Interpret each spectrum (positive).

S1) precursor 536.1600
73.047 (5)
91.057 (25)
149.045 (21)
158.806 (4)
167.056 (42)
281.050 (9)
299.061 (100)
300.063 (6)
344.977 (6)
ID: Likely siloxane background ion. Estimated probability 0.95. RT = 3.5 min

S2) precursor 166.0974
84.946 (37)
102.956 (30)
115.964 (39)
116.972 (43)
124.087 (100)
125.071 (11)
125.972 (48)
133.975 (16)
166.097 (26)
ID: Ion formula probably C8H12N3O+. This spectrum alone may not be enough to confirm it. Some main peaks are unassigned, so the spectrum may be mixed. RT = 3.6 min

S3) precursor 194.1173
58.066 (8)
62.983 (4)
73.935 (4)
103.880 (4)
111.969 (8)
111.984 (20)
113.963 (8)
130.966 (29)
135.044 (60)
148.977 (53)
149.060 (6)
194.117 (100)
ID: Likely formula C11H16NO2 ([M]+, ion C11H16NO2+). RT = 3.6 min

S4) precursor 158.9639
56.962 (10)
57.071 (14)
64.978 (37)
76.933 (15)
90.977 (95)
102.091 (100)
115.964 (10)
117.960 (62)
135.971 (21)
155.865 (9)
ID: Likely inorganic or metal-containing ion. This scan alone may not settle the call. Estimated probability 0.78. RT = 3.6 min

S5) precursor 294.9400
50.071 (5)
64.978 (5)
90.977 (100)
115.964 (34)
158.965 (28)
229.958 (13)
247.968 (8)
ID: Likely inorganic or metal-containing ion. Estimated probability 0.80. RT = 3.6 min

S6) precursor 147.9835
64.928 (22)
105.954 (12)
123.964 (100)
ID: Likely inorganic or metal-containing ion. Estimated probability 0.80. RT = 3.6 min

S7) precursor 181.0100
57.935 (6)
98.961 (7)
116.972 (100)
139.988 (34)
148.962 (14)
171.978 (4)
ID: Likely inorganic or metal-containing ion. Estimated probability 0.80. RT = 3.7 min

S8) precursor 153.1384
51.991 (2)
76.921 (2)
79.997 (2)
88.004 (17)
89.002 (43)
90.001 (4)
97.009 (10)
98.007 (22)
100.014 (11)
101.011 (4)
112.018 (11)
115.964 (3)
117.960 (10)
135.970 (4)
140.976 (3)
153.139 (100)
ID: The ion is C9H17N2+. This ion alone may not settle the call. Some main peaks are unassigned, so the spectrum may be mixed. RT = 3.7 min

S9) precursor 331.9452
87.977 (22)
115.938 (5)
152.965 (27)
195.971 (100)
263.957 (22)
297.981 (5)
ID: Likely inorganic or metal-containing ion. Estimated probability 0.80. RT = 3.7 min

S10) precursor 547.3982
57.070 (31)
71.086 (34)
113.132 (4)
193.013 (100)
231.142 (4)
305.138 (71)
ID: Likely formula C33H54O6 ([M+H]+, ion C33H55O6+). Estimated probability 1.00. RT = 3.7 min.
Annotated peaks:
305.138: C17H21O5+
193.013: C9H5O5+
113.132: C8H17+
71.086: C5H11+
57.070: C4H9+
Possible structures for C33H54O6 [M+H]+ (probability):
Tris(2-ethylhexyl)trimellitate, CCCCC(CC)COC(=O)c1ccc(C(=O)OCC(CC)CCCC)c(C(=O)OCC(CC)CCCC)c1, p=30%
tris(6-methylheptyl) benzene-1,2,4-tricarboxylate, CC(C)CCCCCOC(=O)c1ccc(C(=O)OCCCCCC(C)C)c(C(=O)OCCCCCC(C)C)c1, p=12%
trioctyl benzene-1,2,4-tricarboxylate, CCCCCCCCOC(=O)c1ccc(C(=O)OCCCCCCCC)c(C(=O)OCCCCCCCC)c1, p=11%
tris(2-ethylhexyl) benzene-1,2,3-tricarboxylate, CCCCC(CC)COC(=O)c1cccc(C(=O)OCC(CC)CCCC)c1C(=O)OCC(CC)CCCC, p=4%
tris(6-methylheptyl) benzene-1,2,3-tricarboxylate, CC(C)CCCCCOC(=O)c1cccc(C(=O)OCCCCCC(C)C)c1C(=O)OCCCCCC(C)C, p=4%
something else, p=39%

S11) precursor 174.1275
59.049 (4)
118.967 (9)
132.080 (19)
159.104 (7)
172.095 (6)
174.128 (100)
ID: Likely formula C12H15N ([M+H]+, ion C12H16N+). Estimated probability 0.89. RT = 3.7 min.
Annotated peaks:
174.128: C12H16N+ precursor
159.104: C11H13N+•
132.080: C9H10N+ loss of C3H6
Possible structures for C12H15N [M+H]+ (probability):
2,2,4-Trimethyl-1,2-dihydroquinoline, CC1=CC(C)(C)Nc2ccccc21, p=26%
something else, p=74%

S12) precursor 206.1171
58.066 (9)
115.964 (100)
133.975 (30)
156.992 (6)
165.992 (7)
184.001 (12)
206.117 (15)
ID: Ion formula probably C12H16NO2+. This spectrum alone may not be enough to confirm it. Some main peaks are unassigned, so the spectrum may be mixed. RT = 3.8 min

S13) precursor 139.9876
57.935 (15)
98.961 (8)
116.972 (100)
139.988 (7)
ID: Likely inorganic or metal-containing ion. Estimated probability 0.80. RT = 3.9 min

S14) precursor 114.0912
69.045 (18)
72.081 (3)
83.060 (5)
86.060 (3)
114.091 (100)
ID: Likely formula C6H11NO ([M+H]+, ion C6H12NO+). RT = 4.0 min

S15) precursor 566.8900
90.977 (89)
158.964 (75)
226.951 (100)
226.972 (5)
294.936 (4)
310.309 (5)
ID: Likely inorganic or metal-containing ion. Estimated probability 0.80. RT = 4.0 min

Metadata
Mass spectrometer: Q Exactive
Sample metadata: run type: blank
Data set: ONR Primary - Rat - fecal
